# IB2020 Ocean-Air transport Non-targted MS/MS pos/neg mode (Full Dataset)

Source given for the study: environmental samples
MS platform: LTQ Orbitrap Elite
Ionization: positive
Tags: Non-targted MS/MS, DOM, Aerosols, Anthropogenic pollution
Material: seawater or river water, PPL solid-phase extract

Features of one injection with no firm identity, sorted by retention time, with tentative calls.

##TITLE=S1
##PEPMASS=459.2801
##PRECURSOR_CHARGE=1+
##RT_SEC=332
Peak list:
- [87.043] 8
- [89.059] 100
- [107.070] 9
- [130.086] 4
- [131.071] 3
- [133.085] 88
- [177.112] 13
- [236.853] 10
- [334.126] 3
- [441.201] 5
Likely decaethylene glycol, OCCOCCOCCOCCOCCOCCOCCOCCOCCOCCO (C20H42O11, [M+H]+). Likely class: Organooxygen compounds.
Peak assignments: 87.043 = C4H7O2+ | 89.059 = C4H9O2+ (piece *CCOCCO) | 107.070 = C4H11O3+ (piece *OCCOCCO) | 177.112 = C8H17O4+ (piece *CCOCCOCCOCCO)
Ranked candidates for C20H42O11 [M+H]+: decaethylene glycol, OCCOCCOCCOCCOCCOCCOCCOCCOCCOCCO, p=0.71 | other, p=0.29

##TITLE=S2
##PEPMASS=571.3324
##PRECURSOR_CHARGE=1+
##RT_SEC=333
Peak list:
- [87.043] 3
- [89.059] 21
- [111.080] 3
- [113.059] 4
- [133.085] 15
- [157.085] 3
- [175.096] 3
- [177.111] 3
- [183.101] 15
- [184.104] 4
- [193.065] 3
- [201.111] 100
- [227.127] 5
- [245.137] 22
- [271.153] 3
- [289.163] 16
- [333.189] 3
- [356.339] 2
Ion formula probably C26H51O13+.
Peak assignments: 89.059 = C4H9O2+ | 113.059 = C6H9O2+ | 183.101 = C10H15O3+ | 201.111 = C10H17O4+ | 227.127 = C12H19O4+ | 245.137 = C12H21O5+ | 289.163 = C14H25O6+

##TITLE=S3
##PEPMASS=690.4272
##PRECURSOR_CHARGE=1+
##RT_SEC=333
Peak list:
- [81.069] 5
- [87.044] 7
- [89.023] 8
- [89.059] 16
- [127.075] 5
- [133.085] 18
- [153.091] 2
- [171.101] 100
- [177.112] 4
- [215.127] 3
Ion formula probably C31H64NO15+. This ion alone may not settle the call.
Peak assignments: 81.069 = C6H9+ | 87.044 = C4H7O2+ | 89.023 = C3H5O3+ | 89.059 = C4H9O2+ | 127.075 = C7H11O2+ | 171.101 = C9H15O3+

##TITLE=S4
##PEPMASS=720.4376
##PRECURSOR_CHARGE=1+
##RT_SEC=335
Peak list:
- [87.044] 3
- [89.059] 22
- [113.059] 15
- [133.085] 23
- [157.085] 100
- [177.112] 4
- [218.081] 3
Formula candidates: C32H66NO16+ 0.57. If right, neutral C32H62O16, [M+NH4]+. Under C32H66NO16+: main product ions: 157.085 C8H13O3+, 113.059 C6H9O2+, 89.059 C4H9O2+.

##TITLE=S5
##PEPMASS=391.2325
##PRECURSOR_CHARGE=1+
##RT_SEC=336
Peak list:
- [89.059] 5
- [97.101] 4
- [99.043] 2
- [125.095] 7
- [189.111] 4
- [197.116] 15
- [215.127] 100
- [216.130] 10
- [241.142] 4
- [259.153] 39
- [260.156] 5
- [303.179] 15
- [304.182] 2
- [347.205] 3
Ion C19H35O8+, likely [M+H]+ of C19H34O8; structure open.
Peak assignments: 89.059 = C4H9O2+ | 125.095 = C8H13O+ | 197.116 = C11H17O3+ | 215.127 = C11H19O4+ | 241.142 = C13H21O4+ | 259.153 = C13H23O5+ | 303.179 = C15H27O6+ loss of C4H8O2
Ranked candidates for C19H34O8 [M+H]+: O=C1CCCCCCCC(=O)OCCOCCOCCOCCOCCO1 (in silico), p=0.19 | other, p=0.81

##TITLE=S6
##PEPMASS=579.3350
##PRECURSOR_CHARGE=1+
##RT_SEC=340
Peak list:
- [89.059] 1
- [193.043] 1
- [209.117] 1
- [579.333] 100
Ion C26H52NaO12+, likely [M+Na]+ of C26H52O12; structure open. Likely class: Fatty Acyls. This ion alone may not settle the call.
Peak assignments: 89.059 = C4H9O2+ | 209.117 = C12H17O3+ | 579.333 = C26H52NaO12+ precursor

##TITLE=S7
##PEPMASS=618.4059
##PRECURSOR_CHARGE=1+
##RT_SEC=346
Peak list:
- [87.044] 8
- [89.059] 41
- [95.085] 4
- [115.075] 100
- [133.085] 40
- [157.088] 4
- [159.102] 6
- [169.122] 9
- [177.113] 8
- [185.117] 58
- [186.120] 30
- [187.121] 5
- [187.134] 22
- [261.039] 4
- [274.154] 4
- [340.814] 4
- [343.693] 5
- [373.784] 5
Ion formula C28H60NO13+; adduct and structure open. Likely class: Fatty Acyls. A better scan would help confirm this.
Peak assignments: 87.044 = C4H7O2+ | 89.059 = C4H9O2+ | 115.075 = C6H11O2+ | 159.102 = C8H15O3+ | 169.122 = C10H17O2+ | 185.117 = C10H17O3+ | 187.134 = C13H17N+•

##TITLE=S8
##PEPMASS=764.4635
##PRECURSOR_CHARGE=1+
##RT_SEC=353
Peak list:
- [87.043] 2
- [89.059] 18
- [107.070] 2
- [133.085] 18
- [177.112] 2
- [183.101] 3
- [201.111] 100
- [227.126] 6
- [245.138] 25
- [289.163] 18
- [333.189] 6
Ion C34H70NO17+, likely [M+NH4]+ of C34H66O17; structure open.
Peak assignments: 89.059 = C4H9O2+ | 201.111 = C10H17O4+ | 227.126 = C12H19O4+ | 245.138 = C12H21O5+ | 289.163 = C14H25O6+ | 333.189 = C16H29O7+
Ranked candidates for C34H66O17 [M+NH4]+: O=C(O)CCCCCCC(=O)OCCOCCOCCOCCOCCOCCOCCOCCOCCOCCOCCOCCOCCO (in silico), p=0.15 | other, p=0.85

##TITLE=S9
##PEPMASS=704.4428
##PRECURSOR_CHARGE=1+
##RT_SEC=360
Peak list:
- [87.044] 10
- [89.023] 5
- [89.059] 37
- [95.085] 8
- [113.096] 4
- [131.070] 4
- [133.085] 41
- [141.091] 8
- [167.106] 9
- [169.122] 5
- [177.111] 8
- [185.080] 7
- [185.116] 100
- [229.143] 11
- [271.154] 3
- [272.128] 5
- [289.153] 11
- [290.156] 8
Ion formula probably C32H66NO15+. The call may need more than this one scan.
Peak assignments: 87.044 = C4H7O2+ | 89.023 = C3H5O3+ | 89.059 = C4H9O2+ | 95.085 = C7H11+ | 131.070 = C6H11O3+ | 141.091 = C8H13O2+ | 167.106 = C10H15O2+ | 169.122 = C10H17O2+ | 177.111 = C8H17O4+ | 185.080 = C9H13O4+ | 185.116 = C10H17O3+ | 229.143 = C12H21O4+

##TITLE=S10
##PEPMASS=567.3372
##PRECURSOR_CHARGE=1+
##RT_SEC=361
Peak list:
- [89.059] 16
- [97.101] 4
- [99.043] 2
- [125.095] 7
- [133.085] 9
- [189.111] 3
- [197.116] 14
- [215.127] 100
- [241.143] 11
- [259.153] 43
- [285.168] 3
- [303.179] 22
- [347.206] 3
Ion C27H51O12+, likely [M+H]+ of C27H50O12; structure open.
Peak assignments: 89.059 = C4H9O2+ | 125.095 = C8H13O+ | 197.116 = C11H17O3+ | 215.127 = C11H19O4+ | 241.143 = C13H21O4+ | 259.153 = C13H23O5+ | 303.179 = C15H27O6+

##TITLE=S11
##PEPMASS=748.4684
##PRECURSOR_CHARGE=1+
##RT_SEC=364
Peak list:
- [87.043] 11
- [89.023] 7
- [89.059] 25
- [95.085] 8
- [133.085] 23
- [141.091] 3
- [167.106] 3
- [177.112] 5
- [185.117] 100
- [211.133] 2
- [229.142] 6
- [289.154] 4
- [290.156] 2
Ion formula probably C34H70NO16+. The call may need more than this one scan.
Peak assignments: 87.043 = C4H7O2+ | 89.023 = C3H5O3+ | 89.059 = C4H9O2+ | 95.085 = C7H11+ | 177.112 = C8H17O4+ | 185.117 = C10H17O3+ | 229.142 = C12H21O4+

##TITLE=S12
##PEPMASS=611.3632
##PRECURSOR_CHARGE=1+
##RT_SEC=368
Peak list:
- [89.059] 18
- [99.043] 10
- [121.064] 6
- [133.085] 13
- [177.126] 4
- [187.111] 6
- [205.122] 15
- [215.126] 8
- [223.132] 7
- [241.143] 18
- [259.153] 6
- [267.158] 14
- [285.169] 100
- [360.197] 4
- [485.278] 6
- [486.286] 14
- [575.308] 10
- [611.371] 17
Ion formula probably C29H55O13+. This ion alone may not settle the call.
Peak assignments: 89.059 = C4H9O2+ | 99.043 = C5H7O2+ | 121.064 = C8H9O+ | 177.126 = C12H17O+ | 187.111 = C13H15O+ | 205.122 = C13H17O2+ | 215.126 = C11H19O4+ | 223.132 = C13H19O3+ | 241.143 = C13H21O4+ | 259.153 = C13H23O5+ | 267.158 = C15H23O4+ | 285.169 = C15H25O5+

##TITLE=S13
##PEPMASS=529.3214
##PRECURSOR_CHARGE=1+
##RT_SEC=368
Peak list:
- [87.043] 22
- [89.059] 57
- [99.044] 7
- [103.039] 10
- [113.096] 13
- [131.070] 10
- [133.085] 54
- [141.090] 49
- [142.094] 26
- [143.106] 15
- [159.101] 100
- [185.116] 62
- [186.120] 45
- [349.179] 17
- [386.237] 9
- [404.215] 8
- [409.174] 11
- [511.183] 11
Ion formula C24H49O12+; adduct and structure open. Likely class: Organooxygen compounds.
Peak assignments: 87.043 = C4H7O2+ | 89.059 = C4H9O2+ | 99.044 = C5H7O2+ | 103.039 = C4H7O3+ | 113.096 = C7H13O+ | 131.070 = C6H11O3+ | 141.090 = C8H13O2+ | 143.106 = C8H15O2+ | 159.101 = C8H15O3+ | 185.116 = C10H17O3+
Ranked candidates for C24H50O13 [M+H-H2O]+: dodecaethylene glycol, OCCOCCOCCOCCOCCOCCOCCOCCOCCOCCOCCOCCO, p=0.30 | other, p=0.70

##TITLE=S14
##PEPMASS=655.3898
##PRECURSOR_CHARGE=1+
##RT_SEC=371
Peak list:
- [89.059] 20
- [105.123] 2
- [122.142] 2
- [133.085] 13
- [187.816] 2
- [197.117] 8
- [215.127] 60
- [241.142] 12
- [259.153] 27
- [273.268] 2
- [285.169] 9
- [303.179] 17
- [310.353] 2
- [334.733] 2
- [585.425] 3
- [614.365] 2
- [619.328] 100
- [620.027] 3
Ion formula probably C31H59O14+. This ion alone may not settle the call.
Peak assignments: 89.059 = C4H9O2+ | 197.117 = C11H17O3+ | 215.127 = C11H19O4+ | 241.142 = C13H21O4+ | 259.153 = C13H23O5+ | 303.179 = C15H27O6+

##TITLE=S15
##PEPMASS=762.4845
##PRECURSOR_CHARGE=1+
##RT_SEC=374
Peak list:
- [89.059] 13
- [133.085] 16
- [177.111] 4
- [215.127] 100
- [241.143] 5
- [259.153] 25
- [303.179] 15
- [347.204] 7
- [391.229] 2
Ion C35H72NO16+, likely [M+NH4]+ of C35H68O16; structure open.
Peak assignments: 89.059 = C4H9O2+ | 177.111 = C8H17O4+ | 215.127 = C11H19O4+ | 241.143 = C13H21O4+ | 259.153 = C13H23O5+ | 303.179 = C15H27O6+ | 347.204 = C17H31O7+

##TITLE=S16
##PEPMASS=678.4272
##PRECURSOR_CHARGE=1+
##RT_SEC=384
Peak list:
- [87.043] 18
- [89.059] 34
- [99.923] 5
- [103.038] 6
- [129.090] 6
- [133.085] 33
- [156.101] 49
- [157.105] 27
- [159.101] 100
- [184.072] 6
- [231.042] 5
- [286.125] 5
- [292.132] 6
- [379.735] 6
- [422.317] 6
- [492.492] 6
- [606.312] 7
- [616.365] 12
Ion formula probably C30H64NO15+. This ion alone may not settle the call.
Peak assignments: 87.043 = C4H7O2+ | 89.059 = C4H9O2+ | 103.038 = C4H7O3+ | 129.090 = C7H13O2+ | 156.101 = C8H14NO2+ | 159.101 = C8H15O3+ | 292.132 = C19H18NO2+

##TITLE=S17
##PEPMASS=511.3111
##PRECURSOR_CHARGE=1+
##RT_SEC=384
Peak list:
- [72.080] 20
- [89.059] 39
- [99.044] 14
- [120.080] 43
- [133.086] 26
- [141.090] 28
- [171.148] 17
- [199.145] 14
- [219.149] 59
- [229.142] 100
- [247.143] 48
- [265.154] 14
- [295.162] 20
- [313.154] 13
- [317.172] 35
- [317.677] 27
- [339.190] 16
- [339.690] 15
By mass alone: 171.148 C9H19N2O+, 141.090 C8H13O2+, 120.080 C8H10N+, 99.044 C5H7O2+, 89.059 C4H9O2+, 72.080 C4H10N+. Commonly read as 120.080 (phenylalanine immonium), 89.059 (polyethylene glycol unit), though other structures fit.

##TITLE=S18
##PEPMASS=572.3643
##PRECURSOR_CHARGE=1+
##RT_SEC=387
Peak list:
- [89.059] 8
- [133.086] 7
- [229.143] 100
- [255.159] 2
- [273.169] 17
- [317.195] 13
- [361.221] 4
[M+NH4]+ of C26H50O12; best candidate, uncertain: O=C(CCCCCCCCC(=O)OCCOCCOCCOCCO)OCCOCCOCCOCCO.
Peak assignments: 89.059 = C4H9O2+ | 229.143 = C12H21O4+ | 273.169 = C14H25O5+
Ranked candidates for C26H50O12 [M+NH4]+: O=C(CCCCCCCCC(=O)OCCOCCOCCOCCO)OCCOCCOCCOCCO, p=0.67 | other, p=0.33

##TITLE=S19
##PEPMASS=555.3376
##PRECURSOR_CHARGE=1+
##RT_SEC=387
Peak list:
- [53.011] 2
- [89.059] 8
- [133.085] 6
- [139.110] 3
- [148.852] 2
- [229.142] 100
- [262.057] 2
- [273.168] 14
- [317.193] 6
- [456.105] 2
[M+H]+ of C26H50O12; a weak lead is O=C(CCCCCCCCC(=O)OCCOCCOCCOCCO)OCCOCCOCCOCCO or something close to it.
Peak assignments: 89.059 = C4H9O2+ | 229.142 = C12H21O4+ | 273.168 = C14H25O5+
Ranked candidates for C26H50O12 [M+H]+: O=C(CCCCCCCCC(=O)OCCOCCOCCOCCO)OCCOCCOCCOCCO, p=0.41 | O=C(O)CCCCCCCCC(=O)OCCOCCOCCOCCOCCOCCOCCOCCO (in silico), p=0.08 | other, p=0.51

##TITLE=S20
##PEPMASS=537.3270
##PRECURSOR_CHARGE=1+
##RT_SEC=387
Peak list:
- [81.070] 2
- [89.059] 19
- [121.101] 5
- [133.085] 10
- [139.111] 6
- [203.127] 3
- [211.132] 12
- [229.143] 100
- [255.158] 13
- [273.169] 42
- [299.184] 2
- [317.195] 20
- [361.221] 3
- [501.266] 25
Ion formula probably C26H49O11+. This ion alone may not settle the call.
Peak assignments: 89.059 = C4H9O2+ | 121.101 = C9H13+ | 139.111 = C9H15O+ | 211.132 = C12H19O3+ | 229.143 = C12H21O4+ | 255.158 = C14H23O4+ | 273.169 = C14H25O5+ | 317.195 = C16H29O6+

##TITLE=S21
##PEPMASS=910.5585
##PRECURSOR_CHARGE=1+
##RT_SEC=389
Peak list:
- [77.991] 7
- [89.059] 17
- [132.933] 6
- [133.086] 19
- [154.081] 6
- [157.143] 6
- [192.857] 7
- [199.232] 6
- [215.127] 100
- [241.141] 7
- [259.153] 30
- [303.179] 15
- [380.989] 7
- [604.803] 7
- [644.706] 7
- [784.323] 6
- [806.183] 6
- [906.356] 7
By mass alone: 89.059 C4H9O2+. Commonly read as 89.059 (polyethylene glycol unit), though other structures fit.

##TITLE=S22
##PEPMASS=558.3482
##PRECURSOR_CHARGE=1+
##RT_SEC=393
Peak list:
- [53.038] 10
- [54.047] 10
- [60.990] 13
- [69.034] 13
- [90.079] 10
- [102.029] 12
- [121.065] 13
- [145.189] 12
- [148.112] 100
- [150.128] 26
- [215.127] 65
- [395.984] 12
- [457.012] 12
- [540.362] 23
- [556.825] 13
Ion formula C25H52NO12+; adduct and structure open. A better scan would help confirm this.
Peak assignments: 53.038 = C4H5+ | 69.034 = C4H5O+ | 215.127 = C11H19O4+

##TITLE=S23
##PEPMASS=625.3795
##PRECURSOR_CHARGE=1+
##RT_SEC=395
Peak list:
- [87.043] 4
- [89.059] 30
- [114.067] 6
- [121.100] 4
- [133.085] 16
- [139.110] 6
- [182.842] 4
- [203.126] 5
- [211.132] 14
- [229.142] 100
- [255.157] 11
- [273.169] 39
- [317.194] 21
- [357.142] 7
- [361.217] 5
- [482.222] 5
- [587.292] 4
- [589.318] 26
Ion formula probably C30H57O13+. This ion alone may not settle the call.
Peak assignments: 87.043 = C4H7O2+ | 89.059 = C4H9O2+ | 121.100 = C9H13+ | 139.110 = C9H15O+ | 203.126 = C10H19O4+ | 211.132 = C12H19O3+ | 229.142 = C12H21O4+ | 255.157 = C14H23O4+ | 273.169 = C14H25O5+ | 317.194 = C16H29O6+

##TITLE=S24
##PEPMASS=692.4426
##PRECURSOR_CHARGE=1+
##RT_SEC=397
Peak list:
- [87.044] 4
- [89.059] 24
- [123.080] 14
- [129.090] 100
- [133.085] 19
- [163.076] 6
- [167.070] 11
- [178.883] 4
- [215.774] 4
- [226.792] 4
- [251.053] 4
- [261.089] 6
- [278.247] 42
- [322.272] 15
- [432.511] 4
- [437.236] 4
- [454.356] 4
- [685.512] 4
Ion formula C31H66NO15+; adduct and structure open. A better scan would help confirm this.
Peak assignments: 89.059 = C4H9O2+ | 123.080 = C8H11O+ | 129.090 = C7H13O2+ | 167.070 = C9H11O3+ | 261.089 = C18H13O2+ | 278.247 = C18H32NO+ | 322.272 = C20H36NO2+

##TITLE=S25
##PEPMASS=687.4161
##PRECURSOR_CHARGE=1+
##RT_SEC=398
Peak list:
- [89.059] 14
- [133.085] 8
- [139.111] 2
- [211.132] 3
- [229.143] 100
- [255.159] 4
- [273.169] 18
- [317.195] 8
Ion formula probably C32H63O15+.
Peak assignments: 89.059 = C4H9O2+ | 229.143 = C12H21O4+ | 255.159 = C14H23O4+ | 273.169 = C14H25O5+ | 317.195 = C16H29O6+
